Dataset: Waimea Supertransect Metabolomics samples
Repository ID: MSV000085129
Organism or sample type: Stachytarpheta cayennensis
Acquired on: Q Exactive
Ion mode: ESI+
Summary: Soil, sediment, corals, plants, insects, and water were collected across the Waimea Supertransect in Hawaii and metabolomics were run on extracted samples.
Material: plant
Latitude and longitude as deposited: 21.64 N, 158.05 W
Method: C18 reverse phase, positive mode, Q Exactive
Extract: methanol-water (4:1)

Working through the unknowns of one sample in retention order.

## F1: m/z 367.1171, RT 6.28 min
275.0703 9 C18H11O3+
279.1006 7
293.0806 7 C18H13O4+
307.0960 26 C19H15O4+
308.1039 6
321.0757 6 C19H13O5+
335.0909 86 C20H15O5+
352.0934 13
353.1012 10
367.1172 100 C21H19O6+ (precursor)
Annotation: C21H19O6+; most likely C21H18O6 as [M+H]+. No structure assigned. Estimated probability 0.83.

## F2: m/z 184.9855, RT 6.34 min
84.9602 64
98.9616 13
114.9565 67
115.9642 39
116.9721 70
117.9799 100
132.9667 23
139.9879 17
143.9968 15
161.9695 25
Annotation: Likely inorganic or metal-containing ion. Estimated probability 0.80.

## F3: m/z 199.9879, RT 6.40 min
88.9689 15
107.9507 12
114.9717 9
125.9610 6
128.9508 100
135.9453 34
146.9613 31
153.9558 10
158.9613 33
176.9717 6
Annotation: Likely inorganic or metal-containing ion. Estimated probability 0.80.

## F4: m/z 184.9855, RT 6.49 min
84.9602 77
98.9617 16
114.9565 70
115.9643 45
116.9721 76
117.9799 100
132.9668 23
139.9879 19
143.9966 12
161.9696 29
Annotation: Likely inorganic or metal-containing ion. Estimated probability 0.80.

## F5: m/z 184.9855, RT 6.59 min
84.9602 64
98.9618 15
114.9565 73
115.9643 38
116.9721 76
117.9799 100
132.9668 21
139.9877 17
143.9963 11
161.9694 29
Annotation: Likely inorganic or metal-containing ion. Estimated probability 0.80.

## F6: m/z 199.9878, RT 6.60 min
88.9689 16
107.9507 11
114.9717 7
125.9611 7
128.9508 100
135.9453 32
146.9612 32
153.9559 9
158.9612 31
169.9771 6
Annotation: Likely inorganic or metal-containing ion. Estimated probability 0.80.

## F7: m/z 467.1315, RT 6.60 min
194.9357 10
229.0471 9 C11H10NaO4+
260.0653 5 C12H13NaO5+•
261.0735 9 C12H14NaO5+
262.9231 11
379.1536 16
391.1148 19 C21H20NaO6+
423.1420 30 C22H24NaO7+
435.1032 35
467.1312 100 C23H24NaO9+ (precursor)
Annotation: C23H24NaO9+; most likely C23H24O9 as [M+Na]+. No structure assigned. Estimated probability 0.97.

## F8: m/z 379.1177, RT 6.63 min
143.0490 7 C10H7O+
189.0545 30 C11H9O3+
203.0701 100 C12H11O3+
259.0752 3
287.0696 4
319.0959 13
347.0910 14 C21H15O5+
379.1161 10 C22H19O6+ (precursor)
Annotation: Best ion formula, uncertain: C22H19O6+. Estimated probability 0.73.

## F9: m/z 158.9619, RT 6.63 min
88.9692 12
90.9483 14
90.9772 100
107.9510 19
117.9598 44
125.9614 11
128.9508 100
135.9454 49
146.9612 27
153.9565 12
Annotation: Likely inorganic or metal-containing ion. Estimated probability 0.80.

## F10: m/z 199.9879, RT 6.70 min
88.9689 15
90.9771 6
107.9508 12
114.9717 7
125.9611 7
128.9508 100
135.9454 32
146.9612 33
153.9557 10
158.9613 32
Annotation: Likely inorganic or metal-containing ion. Estimated probability 0.80.

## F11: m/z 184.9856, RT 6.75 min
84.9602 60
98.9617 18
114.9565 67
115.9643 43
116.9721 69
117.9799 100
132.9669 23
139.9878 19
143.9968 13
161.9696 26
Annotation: Likely inorganic or metal-containing ion. Estimated probability 0.80.

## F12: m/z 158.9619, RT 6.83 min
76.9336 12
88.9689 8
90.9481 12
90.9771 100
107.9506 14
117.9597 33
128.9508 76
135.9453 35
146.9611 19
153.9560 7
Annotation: Likely inorganic or metal-containing ion. Estimated probability 0.80.

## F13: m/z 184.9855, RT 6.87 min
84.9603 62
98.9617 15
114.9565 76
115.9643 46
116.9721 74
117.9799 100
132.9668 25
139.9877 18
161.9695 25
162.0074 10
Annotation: Likely inorganic or metal-containing ion. Estimated probability 0.80.

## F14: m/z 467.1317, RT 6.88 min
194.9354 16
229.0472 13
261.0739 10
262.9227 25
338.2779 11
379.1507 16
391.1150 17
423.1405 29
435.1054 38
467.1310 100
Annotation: C23H24NaO9+; most likely C23H24O9 as [M+Na]+. No structure assigned.

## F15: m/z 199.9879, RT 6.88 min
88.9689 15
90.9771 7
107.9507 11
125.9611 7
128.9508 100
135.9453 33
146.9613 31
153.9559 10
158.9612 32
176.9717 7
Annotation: Likely inorganic or metal-containing ion. Estimated probability 0.80.
